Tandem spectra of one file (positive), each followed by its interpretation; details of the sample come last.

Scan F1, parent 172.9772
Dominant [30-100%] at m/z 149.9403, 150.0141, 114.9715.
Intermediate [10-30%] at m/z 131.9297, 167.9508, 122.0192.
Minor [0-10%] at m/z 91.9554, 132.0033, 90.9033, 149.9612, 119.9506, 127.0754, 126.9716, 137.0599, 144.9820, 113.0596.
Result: Likely inorganic or metal-containing ion. Eluted at 913 s.

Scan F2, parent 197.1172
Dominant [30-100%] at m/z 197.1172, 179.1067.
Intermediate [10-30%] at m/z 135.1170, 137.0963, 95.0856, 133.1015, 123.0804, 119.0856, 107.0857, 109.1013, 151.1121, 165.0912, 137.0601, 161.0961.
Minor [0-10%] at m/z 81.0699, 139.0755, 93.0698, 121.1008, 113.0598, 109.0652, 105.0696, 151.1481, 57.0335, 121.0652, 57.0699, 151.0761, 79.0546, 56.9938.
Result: [M+H]+ of C11H16O3; probably Loliolide, CC1(C)CC(O)CC2(C)OC(=O)C=C12 or a near isomer. Eluted at 912 s.
Candidates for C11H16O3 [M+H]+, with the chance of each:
Loliolide, CC1(C)CC(O)CC2(C)OC(=O)C=C12: 0.34
something else: 0.66
Fragment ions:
197.1172: C11H17O3+ (precursor)
179.1067: C11H15O2+ (loss of H2O)
165.0912: C10H13O2+ (loss of CH4O)
161.0961: C11H13O+ (loss of 2 H2O)
151.1121: C10H15O+ (loss of CH2O2)
151.0761: C9H11O2+ (loss of C2H6O)
139.0755: C8H11O2+ (loss of C3H6O)
137.0963: C9H13O+ (loss of C2H4O2)
137.0601: C8H9O2+ (loss of C3H8O)
135.1170: C10H15+ (loss of CH2O3)
133.1015: C10H13+ (loss of CH2O2 + H2O)
123.0804: C8H11O+ (loss of C3H6O2)
121.1008: C9H13+ (loss of C2H4O3)
121.0652: C8H9O+ (loss of C3H8O2)
119.0856: C9H11+ (loss of C2H6O3)
113.0598: C6H9O2+ (loss of C5H8O)
109.1013: C8H13+ (loss of C3H4O3)
109.0652: C7H9O+ (loss of C4H8O2)
107.0857: C8H11+ (loss of C3H6O3)
105.0696: C8H9+ (loss of C3H8O3)
95.0856: C7H11+ (loss of C4H6O3)
93.0698: C7H9+ (loss of C4H8O3)
81.0699: C6H9+ (loss of C5H8O3)
79.0546: C6H7+ (loss of C5H10O3)
57.0699: C4H9+ (loss of C7H8O3)
57.0335: C3H5O+ (loss of C8H12O2)

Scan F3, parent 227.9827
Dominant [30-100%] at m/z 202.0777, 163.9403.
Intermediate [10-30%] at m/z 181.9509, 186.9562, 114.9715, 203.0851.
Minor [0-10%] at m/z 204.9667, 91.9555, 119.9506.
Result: Likely inorganic or metal-containing ion. Eluted at 914 s.

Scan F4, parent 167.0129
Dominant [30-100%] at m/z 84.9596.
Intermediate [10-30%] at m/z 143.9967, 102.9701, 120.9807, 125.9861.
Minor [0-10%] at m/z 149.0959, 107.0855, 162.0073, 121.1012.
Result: Likely inorganic or metal-containing ion. Eluted at 911 s.

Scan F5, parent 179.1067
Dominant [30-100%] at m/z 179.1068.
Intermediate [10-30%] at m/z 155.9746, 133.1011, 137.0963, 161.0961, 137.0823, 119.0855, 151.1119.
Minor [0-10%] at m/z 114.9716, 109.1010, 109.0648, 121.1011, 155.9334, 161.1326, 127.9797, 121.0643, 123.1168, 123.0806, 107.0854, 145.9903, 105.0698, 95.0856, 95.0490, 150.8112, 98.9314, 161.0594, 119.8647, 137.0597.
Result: Composition C11H15O2+; not identified further. Eluted at 912 s.
Fragment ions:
179.1068: C11H15O2+ (precursor)
161.0961: C11H13O+ (loss of H2O)
151.1119: C10H15O+ (loss of CO)
137.0963: C9H13O+ (loss of C2H2O)
137.0597: C8H9O2+ (loss of C3H6)
133.1011: C10H13+ (loss of CH2O2)
123.1168: C9H15+ (loss of C2O2)
123.0806: C8H11O+ (loss of C3H4O)
121.1011: C9H13+ (loss of C2H2O2)
121.0643: C8H9O+ (loss of C3H6O)
119.0855: C9H11+ (loss of C2H4O2)
109.1010: C8H13+ (loss of C3H2O2)
109.0648: C7H9O+ (loss of C4H6O)
107.0854: C8H11+ (loss of C3H4O2)
105.0698: C8H9+ (loss of C3H6O2)
95.0856: C7H11+ (loss of C4H4O2)
95.0490: C6H7O+ (loss of C5H8O)

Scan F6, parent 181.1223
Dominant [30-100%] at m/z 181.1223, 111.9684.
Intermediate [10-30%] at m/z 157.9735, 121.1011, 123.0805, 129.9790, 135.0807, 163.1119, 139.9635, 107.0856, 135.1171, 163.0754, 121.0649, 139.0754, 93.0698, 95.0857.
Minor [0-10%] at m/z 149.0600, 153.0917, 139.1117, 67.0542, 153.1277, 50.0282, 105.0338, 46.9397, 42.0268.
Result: Likely formula C11H16O2 ([M+H]+, ion C11H17O2+). Eluted at 912 s.
Candidates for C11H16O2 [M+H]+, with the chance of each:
Dihydroactinidiolide, CC1(C)CCCC2(C)OC(=O)C=C12: 0.23
something else: 0.77
Fragment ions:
181.1223: C11H17O2+ (precursor)
163.1119: C11H15O+ (loss of H2O)
153.1277: C10H17O+ (loss of CO)
153.0917: C9H13O2+ (loss of C2H4)
139.1117: C9H15O+ (loss of C2H2O)
139.0754: C8H11O2+ (loss of C3H6)
135.1171: C10H15+ (loss of CH2O2)
135.0807: C9H11O+ (loss of C2H6O)
123.0805: C8H11O+ (loss of C3H6O)
121.1011: C9H13+ (loss of C2H4O2)
121.0649: C8H9O+ (loss of C3H8O)
107.0856: C8H11+ (loss of C3H6O2)
95.0857: C7H11+ (loss of C4H6O2)
93.0698: C7H9+ (loss of C4H8O2)
67.0542: C5H7+ (loss of C6H10O2)

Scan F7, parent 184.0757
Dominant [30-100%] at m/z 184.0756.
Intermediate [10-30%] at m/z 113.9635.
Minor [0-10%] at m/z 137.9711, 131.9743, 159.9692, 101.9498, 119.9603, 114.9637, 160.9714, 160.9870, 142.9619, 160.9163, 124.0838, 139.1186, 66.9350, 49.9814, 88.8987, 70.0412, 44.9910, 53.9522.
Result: Likely inorganic or metal-containing ion. Eluted at 913 s.

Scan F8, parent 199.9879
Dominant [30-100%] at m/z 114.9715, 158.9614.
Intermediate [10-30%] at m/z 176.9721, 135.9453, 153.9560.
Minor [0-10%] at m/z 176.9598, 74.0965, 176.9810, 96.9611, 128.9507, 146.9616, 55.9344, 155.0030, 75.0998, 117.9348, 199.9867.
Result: Likely inorganic or metal-containing ion. Eluted at 916 s.

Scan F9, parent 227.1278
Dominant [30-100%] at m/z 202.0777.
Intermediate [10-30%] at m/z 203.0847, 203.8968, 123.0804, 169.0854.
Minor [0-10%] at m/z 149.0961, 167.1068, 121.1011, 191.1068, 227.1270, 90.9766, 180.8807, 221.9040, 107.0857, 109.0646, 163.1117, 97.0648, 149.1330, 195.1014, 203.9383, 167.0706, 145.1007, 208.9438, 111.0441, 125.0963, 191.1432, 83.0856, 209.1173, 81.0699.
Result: Likely formula C12H18O4 ([M+H]+, ion C12H19O4+). Much of the strong signal is not assigned to this ion. Eluted at 912 s.

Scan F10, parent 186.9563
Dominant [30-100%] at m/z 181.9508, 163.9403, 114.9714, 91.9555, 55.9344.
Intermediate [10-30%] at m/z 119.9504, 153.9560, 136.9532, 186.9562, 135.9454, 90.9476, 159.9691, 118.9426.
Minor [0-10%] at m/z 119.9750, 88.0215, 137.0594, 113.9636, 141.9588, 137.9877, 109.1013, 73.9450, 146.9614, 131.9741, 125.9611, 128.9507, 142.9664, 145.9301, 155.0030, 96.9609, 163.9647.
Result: Likely inorganic or metal-containing ion. Eluted at 912 s.

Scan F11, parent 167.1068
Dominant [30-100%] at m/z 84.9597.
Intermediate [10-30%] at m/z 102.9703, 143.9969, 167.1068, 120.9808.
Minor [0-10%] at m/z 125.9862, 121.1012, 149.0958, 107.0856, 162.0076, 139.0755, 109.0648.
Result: Ion formula probably C10H15O2+. Much of the strong signal is not assigned to this ion. Eluted at 915 s.

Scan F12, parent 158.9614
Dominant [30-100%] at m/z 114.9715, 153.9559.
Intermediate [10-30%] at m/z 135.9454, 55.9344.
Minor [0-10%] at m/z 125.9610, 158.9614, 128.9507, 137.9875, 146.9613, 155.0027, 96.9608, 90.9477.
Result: Likely inorganic or metal-containing ion. Eluted at 914 s.

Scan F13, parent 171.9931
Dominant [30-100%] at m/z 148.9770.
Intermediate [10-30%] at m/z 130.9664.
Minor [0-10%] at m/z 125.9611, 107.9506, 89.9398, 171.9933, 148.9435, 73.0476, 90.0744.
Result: Likely inorganic or metal-containing ion. Eluted at 915 s.

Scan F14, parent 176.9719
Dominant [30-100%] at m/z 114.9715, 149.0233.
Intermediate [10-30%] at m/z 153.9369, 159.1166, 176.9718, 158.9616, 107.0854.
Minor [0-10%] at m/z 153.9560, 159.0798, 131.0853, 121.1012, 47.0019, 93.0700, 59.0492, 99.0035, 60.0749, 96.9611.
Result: Neutral losses: H2O to 158.9616. No formula scored well. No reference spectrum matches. Eluted at 914 s.

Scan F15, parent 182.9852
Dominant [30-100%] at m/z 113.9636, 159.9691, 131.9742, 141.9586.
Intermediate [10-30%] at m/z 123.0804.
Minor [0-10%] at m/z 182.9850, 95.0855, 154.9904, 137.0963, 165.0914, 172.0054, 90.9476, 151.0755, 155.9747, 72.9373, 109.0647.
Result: Likely inorganic or metal-containing ion. A better scan would help confirm this. Eluted at 916 s.

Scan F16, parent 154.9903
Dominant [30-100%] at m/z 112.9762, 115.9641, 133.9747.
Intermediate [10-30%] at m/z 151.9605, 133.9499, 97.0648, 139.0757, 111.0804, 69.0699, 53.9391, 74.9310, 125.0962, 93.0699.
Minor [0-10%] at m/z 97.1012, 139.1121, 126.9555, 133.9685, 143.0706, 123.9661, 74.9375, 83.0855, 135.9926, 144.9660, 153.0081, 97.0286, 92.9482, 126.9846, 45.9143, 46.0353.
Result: Likely inorganic or metal-containing ion. Eluted at 912 s.

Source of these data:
Listed for the study as a whole: Synechococcus, environmental samples
Acquired on: Orbitrap Exploris 480
Study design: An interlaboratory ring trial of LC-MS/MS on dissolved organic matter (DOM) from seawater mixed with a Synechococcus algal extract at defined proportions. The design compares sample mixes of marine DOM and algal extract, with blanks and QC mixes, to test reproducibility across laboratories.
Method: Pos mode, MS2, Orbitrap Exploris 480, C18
Material: marine DOM extract only
Study: DOM Interlab Ring Trial LCMS - Lab 26
Accession: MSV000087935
